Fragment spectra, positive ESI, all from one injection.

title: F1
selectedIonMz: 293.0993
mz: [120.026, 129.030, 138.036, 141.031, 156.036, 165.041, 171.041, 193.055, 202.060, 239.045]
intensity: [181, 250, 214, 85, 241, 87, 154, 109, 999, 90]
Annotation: No confident match or formula. RT 0.3 min.

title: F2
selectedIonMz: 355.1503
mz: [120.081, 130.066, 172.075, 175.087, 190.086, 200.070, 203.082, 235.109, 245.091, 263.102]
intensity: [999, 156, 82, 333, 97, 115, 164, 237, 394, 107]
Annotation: [M+H]+ of C16H22N2O7; probably NC(CC(=O)O)C(=O)NC(Cc1ccccc1)C(=O)OCC(O)CO or a near isomer. Likely class: Carboxylic acids and derivatives. (p = 0.77). RT 1.2 min.
Assigned peaks: 120.081 = C8H10N+ | 130.066 = C9H8N+ | 172.075 = C11H10NO+ | 175.087 = C10H11N2O+ | 190.086 = C11H12NO2+ | 203.082 = C11H11N2O2+ | 263.102 = C13H15N2O4+ loss of C3H8O3
Chance of each structure for C16H22N2O7 [M+H]+: NC(CC(=O)O)C(=O)NC(Cc1ccccc1)C(=O)OCC(O)CO, p=77% | other, p=23%

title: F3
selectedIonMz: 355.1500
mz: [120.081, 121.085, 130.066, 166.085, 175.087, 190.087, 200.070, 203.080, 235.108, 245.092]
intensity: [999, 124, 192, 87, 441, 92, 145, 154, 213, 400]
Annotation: [M+H]+ of C16H22N2O7; probably NC(CC(=O)O)C(=O)NC(Cc1ccccc1)C(=O)OCC(O)CO or a near isomer. (p = 0.78). RT 1.3 min.
Assigned peaks: 120.081 = C8H10N+ | 130.066 = C9H8N+ | 166.085 = C9H12NO2+ | 175.087 = C10H11N2O+ | 190.087 = C11H12NO2+ | 235.108 = C12H15N2O3+ | 245.092 = C13H13N2O3+
Chance of each structure for C16H22N2O7 [M+H]+: NC(CC(=O)O)C(=O)NC(Cc1ccccc1)C(=O)OCC(O)CO, p=78% | other, p=22%

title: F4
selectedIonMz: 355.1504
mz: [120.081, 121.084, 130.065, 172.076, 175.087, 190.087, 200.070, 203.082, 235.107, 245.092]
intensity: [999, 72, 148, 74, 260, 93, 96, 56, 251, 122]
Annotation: [M+H]+ of C16H22N2O7; probably NC(CC(=O)O)C(=O)NC(Cc1ccccc1)C(=O)OCC(O)CO or a near isomer. (p = 0.78). RT 1.3 min.
Assigned peaks: 120.081 = C8H10N+ | 130.065 = C9H8N+ | 172.076 = C11H10NO+ | 175.087 = C10H11N2O+ | 190.087 = C11H12NO2+ | 203.082 = C11H11N2O2+ | 235.107 = C12H15N2O3+ | 245.092 = C13H13N2O3+
Chance of each structure for C16H22N2O7 [M+H]+: NC(CC(=O)O)C(=O)NC(Cc1ccccc1)C(=O)OCC(O)CO, p=78% | other, p=22%

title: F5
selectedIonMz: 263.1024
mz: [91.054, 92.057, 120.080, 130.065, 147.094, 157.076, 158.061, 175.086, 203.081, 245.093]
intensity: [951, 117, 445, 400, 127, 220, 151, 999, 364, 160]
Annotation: [M+H]+ of C13H14N2O4; probably O=C(O)CC1NC(=O)C(Cc2ccccc2)NC1=O or a near isomer. (p = 0.71). RT 1.9 min.
Assigned peaks: 91.054 = C7H7+ | 120.080 = C8H10N+ | 130.065 = C9H8N+ | 157.076 = C10H9N2+ | 158.061 = C10H8NO+ | 175.086 = C10H11N2O+ loss of C3H4O3 | 203.081 = C11H11N2O2+ loss of C2H4O2 | 245.093 = C13H13N2O3+ loss of H2O
Chance of each structure for C13H14N2O4 [M+H]+: O=C(O)CC1NC(=O)C(Cc2ccccc2)NC1=O, p=71% | 6-amino-3-benzyl-1,4-oxazocane-2,5,8-trione, NC1CC(=O)OC(=O)C(Cc2ccccc2)NC1=O, p=4% | other, p=25%

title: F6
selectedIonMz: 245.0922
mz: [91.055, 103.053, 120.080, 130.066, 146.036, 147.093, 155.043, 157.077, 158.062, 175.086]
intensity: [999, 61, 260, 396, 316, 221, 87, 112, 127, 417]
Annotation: Ion C13H13N2O3+, likely [M+H]+ of C13H12N2O3; structure open. (p = 0.72). RT 1.9 min.
Assigned peaks: 91.055 = C7H7+ | 120.080 = C8H10N+ | 130.066 = C9H8N+ | 146.036 = C9H6O2+• | 147.093 = C9H11N2+ loss of C4H2O3 | 175.086 = C10H11N2O+ loss of C3H2O2
Chance of each structure for C13H12N2O3 [M+H]+: 1-acetyl-3-benzylidenepiperazine-2,5-dione, CC(=O)N1CC(=O)NC(=Cc2ccccc2)C1=O, p=48% | other, p=52%

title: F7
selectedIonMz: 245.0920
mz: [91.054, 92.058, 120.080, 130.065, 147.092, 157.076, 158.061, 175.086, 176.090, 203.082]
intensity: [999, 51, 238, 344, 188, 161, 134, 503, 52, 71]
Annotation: Ion C13H13N2O3+, likely [M+H]+ of C13H12N2O3; structure open. (p = 0.73). RT 2.0 min.
Assigned peaks: 91.054 = C7H7+ | 120.080 = C8H10N+ | 130.065 = C9H8N+ | 147.092 = C9H11N2+ loss of C4H2O3 | 157.076 = C10H9N2+ loss of C3H4O3 | 158.061 = C10H8NO+ loss of C3H5NO2 | 175.086 = C10H11N2O+ loss of C3H2O2 | 203.082 = C11H11N2O2+ loss of C2H2O
Chance of each structure for C13H12N2O3 [M+H]+: 1-acetyl-3-benzylidenepiperazine-2,5-dione, CC(=O)N1CC(=O)NC(=Cc2ccccc2)C1=O, p=48% | other, p=52%

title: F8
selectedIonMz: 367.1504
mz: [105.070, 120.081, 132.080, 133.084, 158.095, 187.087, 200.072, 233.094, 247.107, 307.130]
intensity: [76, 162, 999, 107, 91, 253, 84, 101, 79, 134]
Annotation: Neutral losses: C2H4O2 to 307.130, C6H12O6 to 187.087. Fragments with one fitting formula: 132.080 C9H10N+, 120.081 C8H10N+, 105.070 C8H9+. RT 2.7 min.

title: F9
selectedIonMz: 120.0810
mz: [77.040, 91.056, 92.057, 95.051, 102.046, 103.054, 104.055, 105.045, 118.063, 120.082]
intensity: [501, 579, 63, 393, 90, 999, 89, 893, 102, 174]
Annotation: Ion formula C8H10N+; adduct and structure open. Possibly formed in the source. Much of the strong signal is not assigned to this ion. RT 2.8 min.

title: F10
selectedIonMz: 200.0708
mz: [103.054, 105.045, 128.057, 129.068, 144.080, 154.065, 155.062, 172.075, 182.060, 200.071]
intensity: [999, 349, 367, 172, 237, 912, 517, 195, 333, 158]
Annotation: Tentatively 1-(2-phenylethenyl)pyrrole-2,5-dione, O=C1C=CC(=O)N1C=Cc1ccccc1 (C12H9NO2, [M+H]+). (p = 0.56). RT 2.9 min.
Assigned peaks: 103.054 = C8H7+ loss of C4H3NO2 | 144.080 = C10H10N+ loss of C2O2 | 154.065 = C11H8N+ loss of CH2O2 | 172.075 = C11H10NO+ loss of CO | 182.060 = C12H8NO+ loss of H2O | 200.071 = C12H10NO2+ precursor
Chance of each structure for C12H9NO2 [M+H]+: 1-(2-phenylethenyl)pyrrole-2,5-dione, O=C1C=CC(=O)N1C=Cc1ccccc1, p=56% | 1-(7-bicyclo[4.2.0]octa-1,3,5-trienyl)pyrrole-2,5-dione, O=C1C=CC(=O)N1C1Cc2ccccc21, p=10% | other, p=34%

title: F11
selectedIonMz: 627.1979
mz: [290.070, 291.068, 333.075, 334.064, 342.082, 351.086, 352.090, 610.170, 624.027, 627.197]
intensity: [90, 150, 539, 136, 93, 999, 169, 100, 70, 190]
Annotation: Not annotated. RT 3.0 min.

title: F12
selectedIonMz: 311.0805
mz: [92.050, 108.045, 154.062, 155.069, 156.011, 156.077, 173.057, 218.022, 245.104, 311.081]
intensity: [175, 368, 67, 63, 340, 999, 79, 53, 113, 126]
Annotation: Likely Sulfadimethoxine, COc1cc(NS(=O)(=O)c2ccc(N)cc2)nc(OC)n1 (C12H14N4O4S, [M+H]+). Likely class: Benzene and substituted derivatives. (p = 0.79). RT 4.4 min.
Assigned peaks: 92.050 = C6H6N+ from *c1ccc(N)cc1 | 108.045 = C6H6NO+ | 154.062 = C6H8N3O2+ from *Nc1cc(OC)nc(OC)n1 | 156.011 = C6H6NO2S+ from *S(=O)(=O)c1ccc(N)cc1 | 156.077 = C6H10N3O2+ from *Nc1cc(OC)nc(OC)n1 | 218.022 = C6H8N3O4S+ from *S(=O)(=O)Nc1cc(OC)nc(OC)n1 | 245.104 = C12H13N4O2+ loss of H2O2S | 311.081 = C12H15N4O4S+ precursor
Chance of each structure for C12H14N4O4S [M+H]+: Sulfadimethoxine, COc1cc(NS(=O)(=O)c2ccc(N)cc2)nc(OC)n1, p=79% | sulphamoprine, COc1cc(OC)nc(NS(=O)(=O)c2ccc(N)cc2)n1, p=9% | Sulfadoxine, COc1ncnc(NS(=O)(=O)c2ccc(N)cc2)c1OC, p=5% | other, p=7%

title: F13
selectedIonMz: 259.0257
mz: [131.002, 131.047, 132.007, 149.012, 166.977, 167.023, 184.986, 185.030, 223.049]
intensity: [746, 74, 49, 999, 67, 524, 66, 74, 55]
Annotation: Reads as metal adduct ion. (p = 0.82). RT 4.4 min.

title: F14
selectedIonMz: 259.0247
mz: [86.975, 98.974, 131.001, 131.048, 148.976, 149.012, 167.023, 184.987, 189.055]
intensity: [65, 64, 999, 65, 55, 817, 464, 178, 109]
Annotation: Reads as metal adduct ion. (p = 0.82). RT 4.4 min.

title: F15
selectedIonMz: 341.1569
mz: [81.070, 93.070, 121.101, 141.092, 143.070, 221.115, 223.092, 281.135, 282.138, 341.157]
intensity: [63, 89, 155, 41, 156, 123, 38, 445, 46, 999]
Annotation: Ion C15H26NaO7+, likely [M+Na]+ of C15H26O7; structure open. (p = 0.96). RT 4.6 min.
Assigned peaks: 81.070 = C6H9+ | 93.070 = C7H9+ | 121.101 = C9H13+ | 143.070 = C7H11O3+ | 221.115 = C11H18NaO3+ | 341.157 = C15H26NaO7+ precursor

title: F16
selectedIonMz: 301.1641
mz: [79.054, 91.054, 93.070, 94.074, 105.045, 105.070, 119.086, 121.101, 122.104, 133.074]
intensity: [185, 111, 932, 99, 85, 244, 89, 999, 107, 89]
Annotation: Ion C15H25O6+, likely [M+H]+ of C15H24O6; structure open. (p = 0.87). RT 4.6 min.
Assigned peaks: 79.054 = C6H7+ | 91.054 = C7H7+ | 93.070 = C7H9+ | 105.070 = C8H9+ | 119.086 = C9H11+ | 121.101 = C9H13+

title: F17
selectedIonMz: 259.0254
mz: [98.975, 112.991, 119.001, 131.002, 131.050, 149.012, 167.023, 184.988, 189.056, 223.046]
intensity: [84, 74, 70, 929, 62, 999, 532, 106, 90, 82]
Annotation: Reads as metal adduct ion. (p = 0.82). RT 4.7 min.

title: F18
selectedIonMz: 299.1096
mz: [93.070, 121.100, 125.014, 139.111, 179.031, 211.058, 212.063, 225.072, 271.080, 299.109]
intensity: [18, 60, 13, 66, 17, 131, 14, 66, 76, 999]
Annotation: Tentatively Triethyl citrate, CCOC(=O)CC(O)(CC(=O)OCC)C(=O)OCC (C12H20O7, [M+Na]+). (p = 0.64). RT 4.8 min.
Assigned peaks: 93.070 = C7H9+ | 139.111 = C9H15O+ | 179.031 = C7H8NaO4+ | 211.058 = C8H12NaO5+ loss of C4H8O2 | 271.080 = C10H16NaO7+ loss of C2H4 | 299.109 = C12H20NaO7+ precursor
Chance of each structure for C12H20O7 [M+Na]+: Triethyl citrate, CCOC(=O)CC(O)(CC(=O)OCC)C(=O)OCC, p=64% | other, p=36%

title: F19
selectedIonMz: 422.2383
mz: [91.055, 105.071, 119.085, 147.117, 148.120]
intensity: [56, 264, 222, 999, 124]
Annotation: Ion C19H36NO9+, likely [M+NH4]+ of C19H32O9; structure open. (p = 0.86). RT 5.0 min.
Assigned peaks: 91.055 = C7H7+ | 105.071 = C8H9+ | 119.085 = C9H11+ | 147.117 = C11H15+

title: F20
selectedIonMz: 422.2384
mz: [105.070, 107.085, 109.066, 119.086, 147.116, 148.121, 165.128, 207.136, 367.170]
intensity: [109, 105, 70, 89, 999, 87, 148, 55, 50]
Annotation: Ion C19H36NO9+, likely [M+NH4]+ of C19H32O9; structure open. (p = 0.85). RT 5.1 min.
Assigned peaks: 105.070 = C8H9+ | 107.085 = C8H11+ | 119.086 = C9H11+ | 147.116 = C11H15+ | 165.128 = C11H17O+

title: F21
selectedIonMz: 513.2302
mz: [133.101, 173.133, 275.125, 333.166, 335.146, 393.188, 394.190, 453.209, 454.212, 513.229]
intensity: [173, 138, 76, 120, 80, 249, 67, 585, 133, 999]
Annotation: Best ion formula, uncertain: C23H38NaO11+. (p = 0.59). RT 5.3 min.
Assigned peaks: 133.101 = C10H13+ | 173.133 = C13H17+ | 275.125 = C14H20NaO4+ | 335.146 = C16H24NaO6+ | 393.188 = C19H30NaO7+ | 453.209 = C21H34NaO9+ loss of C2H4O2 | 513.229 = C23H38NaO11+ precursor

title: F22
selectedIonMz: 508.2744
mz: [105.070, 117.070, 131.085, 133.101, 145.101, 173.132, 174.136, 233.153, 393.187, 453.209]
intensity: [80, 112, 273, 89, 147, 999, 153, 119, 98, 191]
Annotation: Fragments with one fitting formula: 173.132 C13H17+, 145.101 C11H13+, 133.101 C10H13+, 131.085 C10H11+, 117.070 C9H9+, 105.070 C8H9+. RT 5.3 min.

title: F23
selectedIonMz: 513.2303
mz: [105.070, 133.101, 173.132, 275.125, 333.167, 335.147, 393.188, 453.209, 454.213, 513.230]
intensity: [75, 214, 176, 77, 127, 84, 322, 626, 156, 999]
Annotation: Best ion formula, uncertain: C23H38NaO11+. (p = 0.59). RT 5.3 min.
Assigned peaks: 105.070 = C8H9+ | 133.101 = C10H13+ | 173.132 = C13H17+ | 275.125 = C14H20NaO4+ | 333.167 = C17H26NaO5+ | 335.147 = C16H24NaO6+ | 393.188 = C19H30NaO7+ | 453.209 = C21H34NaO9+ loss of C2H4O2 | 513.230 = C23H38NaO11+ precursor

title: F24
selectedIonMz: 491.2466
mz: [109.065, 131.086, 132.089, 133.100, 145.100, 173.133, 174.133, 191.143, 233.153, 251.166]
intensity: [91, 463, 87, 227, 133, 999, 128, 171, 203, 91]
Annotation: Fragments with one fitting formula: 173.133 C13H17+, 131.086 C10H11+, 109.065 C7H9O+. RT 5.4 min.

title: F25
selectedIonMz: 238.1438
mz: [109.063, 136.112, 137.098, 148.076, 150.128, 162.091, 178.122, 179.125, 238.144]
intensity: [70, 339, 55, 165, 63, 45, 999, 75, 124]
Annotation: Ion C13H20NO3+, likely [M+H]+ of C13H19NO3; structure open. (p = 0.86). RT 5.4 min.
Assigned peaks: 136.112 = C9H14N+ | 148.076 = C9H10NO+ loss of C4H10O2 | 150.128 = C10H16N+ loss of C3H4O3 | 162.091 = C10H12NO+ loss of C3H8O2 | 178.122 = C11H16NO+ loss of C2H4O2 | 238.144 = C13H20NO3+ precursor

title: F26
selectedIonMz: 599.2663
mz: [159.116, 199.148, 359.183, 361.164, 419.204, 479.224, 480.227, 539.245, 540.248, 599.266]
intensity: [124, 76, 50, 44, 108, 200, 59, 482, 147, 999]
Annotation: Best ion formula, uncertain: C27H44NaO13+. (p = 0.53). RT 5.5 min.
Assigned peaks: 159.116 = C12H15+ | 199.148 = C15H19+ | 359.183 = C19H28NaO5+ | 361.164 = C18H26NaO6+ | 419.204 = C21H32NaO7+ | 479.224 = C23H36NaO9+ | 539.245 = C25H40NaO11+ loss of C2H4O2 | 599.266 = C27H44NaO13+ precursor

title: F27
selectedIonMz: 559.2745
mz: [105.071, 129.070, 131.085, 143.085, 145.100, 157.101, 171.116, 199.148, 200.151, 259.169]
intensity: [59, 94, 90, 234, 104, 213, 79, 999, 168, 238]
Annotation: Best ion formula, uncertain: C27H43O12+. (p = 0.70). RT 5.5 min.
Assigned peaks: 105.071 = C8H9+ | 129.070 = C10H9+ | 131.085 = C10H11+ | 143.085 = C11H11+ | 145.100 = C11H13+ | 157.101 = C12H13+ | 171.116 = C13H15+ | 199.148 = C15H19+ | 259.169 = C17H23O2+

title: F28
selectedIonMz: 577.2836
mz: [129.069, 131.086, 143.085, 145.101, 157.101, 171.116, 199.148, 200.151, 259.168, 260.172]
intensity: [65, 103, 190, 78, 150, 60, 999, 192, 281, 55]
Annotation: Best ion formula, uncertain: C27H45O13+. Another ion of the same compound would help confirm this. (p = 0.56). RT 5.6 min.
Assigned peaks: 129.069 = C10H9+ | 131.086 = C10H11+ | 143.085 = C11H11+ | 145.101 = C11H13+ | 157.101 = C12H13+ | 199.148 = C15H19+

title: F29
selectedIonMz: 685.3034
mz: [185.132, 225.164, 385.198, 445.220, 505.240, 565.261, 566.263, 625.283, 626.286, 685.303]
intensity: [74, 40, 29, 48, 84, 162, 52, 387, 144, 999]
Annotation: Neutral losses: C2H4O2 to 625.283, C6H12O6 to 505.240. RT 5.8 min.

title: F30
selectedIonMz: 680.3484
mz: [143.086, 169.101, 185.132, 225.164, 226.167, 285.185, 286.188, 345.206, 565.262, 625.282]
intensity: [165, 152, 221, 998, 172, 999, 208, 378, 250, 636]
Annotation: Fragments with one fitting formula: 169.101 C13H13+, 143.086 C11H11+. RT 5.8 min.

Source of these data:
Source given for the study: food metagenome
Instrument: maXis
Material: food and beverage
Method: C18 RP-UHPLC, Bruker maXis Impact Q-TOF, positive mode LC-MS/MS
Extract: ethanol
Data set: Global Foodomics dataset 3500
Repository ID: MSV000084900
